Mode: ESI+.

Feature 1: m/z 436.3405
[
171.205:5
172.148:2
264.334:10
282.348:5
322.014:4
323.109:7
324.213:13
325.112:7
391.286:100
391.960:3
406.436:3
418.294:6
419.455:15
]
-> Best ion formula, uncertain: C26H46NO4+. This scan alone may not settle the call. Confidence 0.83. It comes off at 2299 s.
Peak formulas, by exact mass: 391.286: C24H39O4+

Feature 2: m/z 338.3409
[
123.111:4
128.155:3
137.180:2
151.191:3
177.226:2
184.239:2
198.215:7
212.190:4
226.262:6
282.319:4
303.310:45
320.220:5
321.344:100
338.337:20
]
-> Composition C22H44NO+; not identified further. This scan alone may not settle the call. Much of the strong signal is not assigned to this ion. It comes off at 2317 s.

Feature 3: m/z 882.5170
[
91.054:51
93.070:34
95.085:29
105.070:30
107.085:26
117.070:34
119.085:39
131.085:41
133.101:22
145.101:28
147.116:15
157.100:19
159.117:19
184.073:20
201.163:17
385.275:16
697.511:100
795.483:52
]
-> By mass alone: 159.117 C12H15+, 157.100 C12H13+, 147.116 C11H15+, 145.101 C11H13+, 133.101 C10H13+, 131.085 C10H11+, 119.085 C9H11+, 117.070 C9H9+, 107.085 C8H11+, 105.070 C8H9+, 95.085 C7H11+, 93.070 C7H9+, 91.054 C7H7+. Formula: undetermined. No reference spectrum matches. It comes off at 2318 s.

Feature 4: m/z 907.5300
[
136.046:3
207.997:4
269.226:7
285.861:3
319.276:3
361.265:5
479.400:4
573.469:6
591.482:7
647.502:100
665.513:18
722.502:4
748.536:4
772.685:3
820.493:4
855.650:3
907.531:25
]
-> C49H80O13P+; most likely C49H79O13P as [M+H]+. No structure assigned. Confidence 0.71. It comes off at 2319 s.
Peak formulas, by exact mass: 907.531: precursor; 591.482: C33H67O8+; 573.469: C33H65O7+; 269.226: C20H29+

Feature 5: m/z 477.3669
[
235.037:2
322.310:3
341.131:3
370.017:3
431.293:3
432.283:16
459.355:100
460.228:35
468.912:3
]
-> Best ion formula, uncertain: C28H49N2O4+. Confidence 0.74. It comes off at 2323 s.
Peak formulas, by exact mass: 459.355: C28H47N2O3+

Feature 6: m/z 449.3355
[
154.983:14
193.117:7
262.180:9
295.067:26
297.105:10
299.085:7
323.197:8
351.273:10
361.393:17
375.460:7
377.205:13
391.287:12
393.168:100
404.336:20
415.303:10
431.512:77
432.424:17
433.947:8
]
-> Best ion formula, uncertain: C26H45N2O4+. This scan alone may not settle the call. Much of the strong signal is not assigned to this ion. It comes off at 2324 s.

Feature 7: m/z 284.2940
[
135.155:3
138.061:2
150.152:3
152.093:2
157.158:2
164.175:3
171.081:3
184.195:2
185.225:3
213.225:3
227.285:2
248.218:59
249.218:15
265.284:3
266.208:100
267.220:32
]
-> Best ion formula, uncertain: C18H38NO+. Much of the strong signal is not assigned to this ion. It comes off at 2327 s.

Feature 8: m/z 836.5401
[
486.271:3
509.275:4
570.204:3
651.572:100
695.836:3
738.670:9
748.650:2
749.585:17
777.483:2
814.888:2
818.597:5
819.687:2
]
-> Composition C46H79NO10P+; not identified further. Class: Glycerophospholipids. This scan alone may not settle the call. Confidence 0.97. It comes off at 2337 s.
Peak formulas, by exact mass: 651.572: C44H75O3+

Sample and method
Organism: Mus musculus
Instrument: LTQ Orbitrap Velos
Study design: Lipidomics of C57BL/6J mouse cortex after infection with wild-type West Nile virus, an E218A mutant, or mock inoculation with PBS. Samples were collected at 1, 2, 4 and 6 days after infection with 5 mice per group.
Treatment: West Nile virus E218A mutant
Material: brain cortex
Time: 2 days
Strain: C57BL/6J
Method: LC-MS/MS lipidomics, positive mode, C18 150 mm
Extract: MPLEx chloroform/methanol, lipid phase
Dataset: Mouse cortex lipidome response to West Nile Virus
Keywords: omics, lipidomics, WNV
